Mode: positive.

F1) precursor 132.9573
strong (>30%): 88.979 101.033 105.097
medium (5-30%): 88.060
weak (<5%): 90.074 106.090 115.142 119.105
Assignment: Reads as inorganic or metal-containing ion. This scan alone may not settle the call. Retention 639 s.

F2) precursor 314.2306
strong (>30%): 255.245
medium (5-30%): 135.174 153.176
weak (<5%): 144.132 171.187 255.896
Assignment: Tentative composition C17H32NO4+. This scan alone may not settle the call. Much of the strong signal is not assigned to this ion. Retention 639 s.

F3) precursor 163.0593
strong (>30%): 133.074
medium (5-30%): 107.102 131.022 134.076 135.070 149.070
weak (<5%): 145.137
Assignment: Tentative composition C6H11O5+. This scan alone may not settle the call. Much of the strong signal is not assigned to this ion. Retention 639 s.

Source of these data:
Species: Homo sapiens
Acquired on: LTQ Orbitrap Velos (Thermo Scientific)
Sample metadata: material: maternal plasma
Dataset: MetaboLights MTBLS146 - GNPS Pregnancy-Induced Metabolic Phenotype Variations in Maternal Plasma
